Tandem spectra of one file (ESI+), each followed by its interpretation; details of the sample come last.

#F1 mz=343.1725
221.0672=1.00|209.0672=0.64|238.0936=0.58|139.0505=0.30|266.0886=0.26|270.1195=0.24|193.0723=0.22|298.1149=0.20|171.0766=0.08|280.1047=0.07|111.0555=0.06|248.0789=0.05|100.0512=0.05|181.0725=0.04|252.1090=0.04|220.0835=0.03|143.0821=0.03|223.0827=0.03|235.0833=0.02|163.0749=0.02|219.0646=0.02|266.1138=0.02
Mass differences fit C2H7N to 298.1149. Small ions: 171.0766 C7H11N2O3+, 139.0505 C6H7N2O2+, 111.0555 C5H7N2O+. RT = 2.1 min

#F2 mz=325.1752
325.1759=1.00 "precursor"|307.1652=0.53 "C16H23N2O4+ loss of H2O"|275.1387=0.12 "C15H19N2O3+ loss of CH6O2"|247.1440=0.07 "C14H19N2O2+ loss of C2H6O3"|293.1489=0.06 "C15H21N2O4+ loss of CH4O"|308.0769=0.03|307.1274=0.03|229.1337=0.03 "C14H17N2O+ loss of C2H8O4"|307.0856=0.03|289.1532=0.02|243.0650=0.02|261.0754=0.02|219.0644=0.02|233.1267=0.01|307.0450=0.01|257.1276=0.01|217.0854=0.01|149.0601=0.01|99.0445=0.01|279.0903=0.01|161.0604=0.01|123.0439=0.01
Ion formula probably C16H25N2O5+. (p = 0.80). RT = 2.3 min

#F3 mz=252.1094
192.0883=1.00 "C7H14NO5+ loss of C2H4O2"|234.0981=0.76 "C9H16NO6+ loss of H2O"|252.1086=0.76 "precursor"|152.0660=0.14|151.0616=0.12 "C5H11O5+"|166.0724=0.06 "C5H12NO5+ loss of C4H6O2"|234.0766=0.06|151.0869=0.05|238.0716=0.05|101.0601=0.04 "C5H9O2+"|181.0713=0.04|206.0816=0.03|235.0965=0.03|104.1075=0.03|166.0857=0.03|163.0613=0.03|193.0974=0.02|180.0878=0.02|164.0706=0.02|102.0636=0.02|206.1188=0.02|206.1016=0.02
Ion formula probably C9H18NO7+. This scan alone may not settle the call. (p = 0.56). RT = 2.4 min

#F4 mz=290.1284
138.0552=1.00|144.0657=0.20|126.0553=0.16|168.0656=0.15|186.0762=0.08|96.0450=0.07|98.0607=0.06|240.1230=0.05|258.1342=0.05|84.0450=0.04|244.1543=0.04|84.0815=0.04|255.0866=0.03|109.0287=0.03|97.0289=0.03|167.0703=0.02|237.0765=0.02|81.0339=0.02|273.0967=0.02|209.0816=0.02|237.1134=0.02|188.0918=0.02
Small ions: 144.0657 C6H10NO3+, 98.0607 C5H8NO+, 96.0450 C5H6NO+. RT = 2.4 min

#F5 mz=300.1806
214.1076=1.00 "C10H16NO4+ loss of C5H10O"|154.0864=0.42 "C8H12NO2+"|300.1826=0.27 "precursor"|240.1596=0.19 "C13H22NO3+ loss of C2H4O2"|219.1378=0.05 "C14H19O2+ loss of CH7NO3"|283.0825=0.02|247.0971=0.02|237.1487=0.02|265.0723=0.02|265.1093=0.02|95.0850=0.02|94.0646=0.02|128.0699=0.02|282.1123=0.02|93.0695=0.01|219.0652=0.01|247.1337=0.01|237.0753=0.01|201.1278=0.01|173.1321=0.01|163.0746=0.01
Ion formula probably C15H26NO5+. (p = 0.81). RT = 2.5 min

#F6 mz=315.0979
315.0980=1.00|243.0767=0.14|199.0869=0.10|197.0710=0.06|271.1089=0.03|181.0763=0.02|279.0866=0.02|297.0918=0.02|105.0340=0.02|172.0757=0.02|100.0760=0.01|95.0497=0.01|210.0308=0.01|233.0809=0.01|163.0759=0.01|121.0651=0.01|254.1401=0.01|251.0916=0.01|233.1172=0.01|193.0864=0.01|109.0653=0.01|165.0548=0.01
Mass differences fit CO2 to 271.1089. Tentative formulas, best first: C16H15N2O5+ (score 0.60, explains 84%). If right, neutral C16H14N2O5, [M+H]+. If C16H15N2O5+: fragment formulas: 271.1089 C15H15N2O3+, 243.0767 C13H11N2O3+, 233.0809 C13H13O4+, 199.0869 C12H11N2O+, 197.0710 C12H9N2O+, 181.0763 C12H9N2+, 172.0757 C11H10NO+, 165.0548 C9H9O3+, 163.0759 C10H11O2+, 121.0651 C8H9O+, 109.0653 C7H9O+, 105.0340 C7H5O+, 95.0497 C6H7O+. RT = 2.5 min

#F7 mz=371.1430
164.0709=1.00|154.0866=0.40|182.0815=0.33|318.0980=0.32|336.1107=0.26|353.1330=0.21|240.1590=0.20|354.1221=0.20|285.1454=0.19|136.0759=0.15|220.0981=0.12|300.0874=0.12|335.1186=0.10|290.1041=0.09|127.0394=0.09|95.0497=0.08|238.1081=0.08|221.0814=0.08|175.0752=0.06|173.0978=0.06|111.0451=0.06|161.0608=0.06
Mass differences fit H2O to 353.1330. Small ions: 111.0451 C6H7O2+, 95.0497 C6H7O+. Tentative formulas, best first: C16H23N2O8+ (score 0.31, explains 82%). RT = 2.6 min

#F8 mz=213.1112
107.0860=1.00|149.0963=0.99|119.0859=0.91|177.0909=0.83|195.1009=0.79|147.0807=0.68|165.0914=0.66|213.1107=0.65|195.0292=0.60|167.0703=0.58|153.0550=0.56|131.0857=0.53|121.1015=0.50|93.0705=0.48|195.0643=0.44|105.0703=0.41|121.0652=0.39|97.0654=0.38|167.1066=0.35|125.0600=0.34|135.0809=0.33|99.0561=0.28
Mass differences fit H2O to 195.1009, 2 H2O to 177.0909, C2H6O to 167.0703, CH2O2 + H2O to 149.0963. Small ions: 121.1015 C9H13+, 119.0859 C9H11+, 107.0860 C8H11+, 105.0703 C8H9+, 97.0654 C6H9O+, 93.0705 C7H9+. RT = 2.6 min

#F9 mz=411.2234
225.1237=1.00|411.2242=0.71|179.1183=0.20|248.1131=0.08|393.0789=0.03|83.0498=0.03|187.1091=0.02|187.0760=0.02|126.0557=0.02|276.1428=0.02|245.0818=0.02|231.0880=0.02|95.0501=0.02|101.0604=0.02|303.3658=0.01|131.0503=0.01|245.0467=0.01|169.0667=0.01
Tentative formulas, best first: C19H31N4O6+ (score 0.10, explains 82%). RT = 2.6 min

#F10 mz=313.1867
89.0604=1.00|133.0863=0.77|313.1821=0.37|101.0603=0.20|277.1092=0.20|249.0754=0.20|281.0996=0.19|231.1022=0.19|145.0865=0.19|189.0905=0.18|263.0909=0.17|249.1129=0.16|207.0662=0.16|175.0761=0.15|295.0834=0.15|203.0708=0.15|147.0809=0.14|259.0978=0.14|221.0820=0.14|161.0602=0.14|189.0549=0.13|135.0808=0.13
Ion formula probably C13H29O8+. This scan alone may not settle the call. RT = 2.6 min

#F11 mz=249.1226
249.1238=1.00 "precursor"|231.1140=0.20 "C13H15N2O2+ loss of H2O"|185.1078=0.17 "C12H13N2+ loss of CH2O2 + H2O"|116.0710=0.10 "C5H10NO2+"|204.1018=0.08 "C12H14NO2+ loss of CH3NO"|221.0942=0.05 "C11H13N2O3+ loss of C2H4"|189.0905=0.05|203.0685=0.05|161.0966=0.04 "C11H13O+ loss of C2H4N2O2"|99.0446=0.04 "C5H7O2+"|107.0495=0.03 "C7H7O+"|105.0703=0.03 "C8H9+"|143.0833=0.03|131.0858=0.03 "C10H11+"|161.0600=0.02 "C10H9O2+ loss of C3H8N2O"|97.0769=0.02 "C5H9N2+"|119.0860=0.02 "C9H11+"|133.0654=0.02 "C9H9O+"|111.0443=0.02 "C6H7O2+"|93.0704=0.02 "C7H9+"|147.0807=0.02 "C10H11O+"|139.0753=0.02 "C8H11O2+"
Ion formula probably C13H17N2O3+. This scan alone may not settle the call. (p = 0.83). RT = 2.6 min.
Chance of each structure for C13H16N2O3 [M+H]+: CC1=C(N2CC2)C(=O)C(CCO)=C(N2CC2)C1=O: 5%; Cc1c(CO)c2c(n1C)C(=O)C=C(N(C)C)C2=O: 5%; none of these: 90%

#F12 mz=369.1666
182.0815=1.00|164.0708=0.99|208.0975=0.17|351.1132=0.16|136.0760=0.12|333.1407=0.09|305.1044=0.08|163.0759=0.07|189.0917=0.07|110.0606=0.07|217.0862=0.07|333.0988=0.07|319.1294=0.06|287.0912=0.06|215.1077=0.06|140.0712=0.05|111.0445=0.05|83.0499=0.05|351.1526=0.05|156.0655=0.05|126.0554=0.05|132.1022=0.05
Tentative formulas, best first: C17H25N2O7+ (score 0.52, explains 83%). If right, neutral C17H24N2O7, [M+H]+. If C17H25N2O7+: fragments: 319.1294 C16H19N2O5+, 305.1044 C16H17O6+, 287.0912 C16H15O5+, 217.0862 C13H13O3+, 215.1077 C14H15O2+, 208.0975 C11H14NO3+, 189.0917 C12H13O2+, 182.0815 C9H12NO3+, 164.0708 C9H10NO2+, 163.0759 C10H11O2+, 156.0655 C7H10NO3+, 140.0712 C7H10NO2+, 136.0760 C8H10NO+, 132.1022 C6H14NO2+, 126.0554 C6H8NO2+, 111.0445 C6H7O2+, 110.0606 C6H8NO+, 83.0499 C5H7O+. RT = 2.7 min

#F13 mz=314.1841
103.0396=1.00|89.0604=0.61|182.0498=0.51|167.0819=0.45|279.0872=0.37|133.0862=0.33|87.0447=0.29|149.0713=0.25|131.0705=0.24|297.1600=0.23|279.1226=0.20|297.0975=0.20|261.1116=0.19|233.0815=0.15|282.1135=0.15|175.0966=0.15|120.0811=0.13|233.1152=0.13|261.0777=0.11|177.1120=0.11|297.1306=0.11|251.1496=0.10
Small ions: 120.0811 C8H10N+, 103.0396 C4H7O3+, 89.0604 C4H9O2+, 87.0447 C4H7O2+. Often a marker: 89.0604 (polyethylene glycol unit); isomers are possible. RT = 2.7 min

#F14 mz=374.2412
89.0604=1.00 "C4H9O2+"|133.0862=0.98 "C6H13O3+"|339.1091=0.52|357.2131=0.36 "C15H33O9+ loss of NH3"|321.0983=0.32|145.0861=0.31 "C7H13O3+"|101.0603=0.28 "C5H9O2+"|293.1032=0.25|321.1349=0.22|275.0928=0.20|339.1454=0.17|87.0447=0.15 "C4H7O2+"|311.1141=0.15|303.0872=0.14|357.1192=0.14|275.1294=0.14|339.0715=0.14|321.0612=0.13|303.1240=0.13|233.0825=0.11|201.0920=0.10 "C13H13O2+"|247.0976=0.10
Ion formula probably C15H36NO9+. This scan alone may not settle the call. (p = 0.62). RT = 2.7 min

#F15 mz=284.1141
266.1027=1.00 "C13H16NO5+ loss of H2O"|238.1074=0.83 "C12H16NO4+ loss of CH2O2"|284.1152=0.53 "precursor"|150.0550=0.49 "C8H8NO2+"|151.0870=0.13|249.0761=0.12 "C13H13O5+ loss of H2O + NH3"|220.0983=0.10 "C12H14NO3+ loss of CH2O2 + H2O"|224.1652=0.10|224.0928=0.09 "C11H14NO4+ loss of C2H4O2"|267.1246=0.09|266.0706=0.09|221.0815=0.08 "C12H13O4+ loss of CH5NO2"|267.0871=0.07 "C13H15O6+ loss of NH3"|248.0930=0.07 "C13H14NO4+ loss of 2 H2O"|249.1125=0.07|266.1758=0.06|266.1440=0.06|238.0831=0.06|137.0600=0.06 "C8H9O2+"|193.0984=0.06|252.0864=0.05 "C12H14NO5+ loss of CH4O"|267.0439=0.05
Ion formula probably C13H18NO6+. (p = 0.82). RT = 2.7 min.
Chance of each structure for C13H17NO6 [M+H]+: COc1ncc(C)cc1CCC(O)(CC(=O)O)C(=O)O: 29%; none of these: 71%

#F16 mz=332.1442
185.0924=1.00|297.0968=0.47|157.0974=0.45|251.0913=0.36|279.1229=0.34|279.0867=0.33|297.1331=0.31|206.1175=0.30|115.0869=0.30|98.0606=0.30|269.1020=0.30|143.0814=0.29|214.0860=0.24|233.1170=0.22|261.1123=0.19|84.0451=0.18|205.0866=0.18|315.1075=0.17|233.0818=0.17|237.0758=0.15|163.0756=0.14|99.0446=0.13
Small ions: 143.0814 C6H11N2O2+, 115.0869 C5H11N2O+, 99.0446 C5H7O2+, 98.0606 C5H8NO+, 84.0451 C4H6NO+. Often a marker: 84.0451 (glutamate or glutamine fragment); isomers are possible. RT = 2.8 min

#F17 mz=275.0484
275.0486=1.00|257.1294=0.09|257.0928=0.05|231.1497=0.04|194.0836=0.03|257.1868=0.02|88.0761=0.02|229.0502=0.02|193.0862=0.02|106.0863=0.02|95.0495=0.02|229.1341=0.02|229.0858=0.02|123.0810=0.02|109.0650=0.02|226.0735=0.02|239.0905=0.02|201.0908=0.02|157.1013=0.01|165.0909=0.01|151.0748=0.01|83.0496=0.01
The ion is C13H11N2O3S+. RT = 2.8 min

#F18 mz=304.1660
139.0867=1.00 "C7H11N2O+"|304.1651=0.38 "precursor"|157.0974=0.26 "C7H13N2O2+"|260.1647=0.04|95.0610=0.03|121.0764=0.03|124.1125=0.03|269.1032=0.02|125.1202=0.02|251.0915=0.02|223.0965=0.02|205.0850=0.01|272.0923=0.01|80.0501=0.01|83.0611=0.01|120.0813=0.01
Ion formula probably C16H22N3O3+. This ion alone may not settle the call. (p = 0.71). RT = 2.8 min

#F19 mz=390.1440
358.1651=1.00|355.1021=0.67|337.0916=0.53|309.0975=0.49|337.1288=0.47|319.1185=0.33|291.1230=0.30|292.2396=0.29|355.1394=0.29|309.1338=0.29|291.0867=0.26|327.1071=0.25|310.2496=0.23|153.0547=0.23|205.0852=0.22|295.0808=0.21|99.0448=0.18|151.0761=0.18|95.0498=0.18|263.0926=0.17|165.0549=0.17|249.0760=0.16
Small ions: 99.0448 C5H7O2+, 95.0498 C6H7O+. RT = 2.9 min

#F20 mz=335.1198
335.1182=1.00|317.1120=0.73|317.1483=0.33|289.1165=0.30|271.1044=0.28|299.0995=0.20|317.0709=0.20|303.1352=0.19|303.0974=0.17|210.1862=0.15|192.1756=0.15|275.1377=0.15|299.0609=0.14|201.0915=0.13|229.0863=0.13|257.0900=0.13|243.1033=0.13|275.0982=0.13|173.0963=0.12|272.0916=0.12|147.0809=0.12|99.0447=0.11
Mass differences fit 2 H2O to 299.0995, CH2O2 to 289.1165, C2H4O2 to 275.0982, CH2O2 + H2O to 271.1044. Small ions: 99.0447 C5H7O2+. RT = 2.9 min

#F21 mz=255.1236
237.0757=1.00|191.1068=0.75 "C12H15O2+ loss of CH2O2 + H2O"|209.0812=0.64 "C11H13O4+ loss of C2H6O"|177.0548=0.62 "C10H9O3+ loss of C3H10O2"|163.0755=0.60 "C10H11O2+ loss of C3H8O3"|149.0962=0.58 "C10H13O+"|191.0707=0.58 "C11H11O3+ loss of C2H8O2"|177.0911=0.55 "C11H13O2+ loss of C2H6O3"|219.1009=0.53|151.0754=0.49 "C9H11O2+"|149.0601=0.49 "C9H9O2+"|237.1102=0.48|135.0805=0.47 "C9H11O+"|137.0597=0.43 "C8H9O2+"|195.1026=0.41 "C11H15O3+ loss of C2H4O2"|195.0641=0.41|121.0651=0.41 "C8H9O+"|167.0704=0.37 "C9H11O3+ loss of C4H8O2"|219.0662=0.37|173.0964=0.33 "C12H13O+ loss of CH6O4"|209.1147=0.33|93.0708=0.31 "C7H9+"
Likely formula C13H18O5 ([M+H]+, ion C13H19O5+). (p = 0.83). RT = 2.9 min

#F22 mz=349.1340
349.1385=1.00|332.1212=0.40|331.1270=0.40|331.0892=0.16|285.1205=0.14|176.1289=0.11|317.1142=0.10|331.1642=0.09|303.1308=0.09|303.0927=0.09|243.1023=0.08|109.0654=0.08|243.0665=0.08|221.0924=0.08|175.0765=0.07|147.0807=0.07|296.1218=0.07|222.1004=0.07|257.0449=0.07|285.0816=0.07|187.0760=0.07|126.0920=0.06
Mass differences fit CH2O2 to 303.1308, C2H6O to 303.0927. Small ions: 126.0920 C7H12NO+, 109.0654 C7H9O+. RT = 2.9 min

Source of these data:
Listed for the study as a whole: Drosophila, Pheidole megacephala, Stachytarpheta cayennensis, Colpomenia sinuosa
MS platform: Q Exactive
Material: seawater dissolved organic matter
Extract: methanol (100%)
Latitude and longitude as deposited: 21.64 N, 158.06 W
Method: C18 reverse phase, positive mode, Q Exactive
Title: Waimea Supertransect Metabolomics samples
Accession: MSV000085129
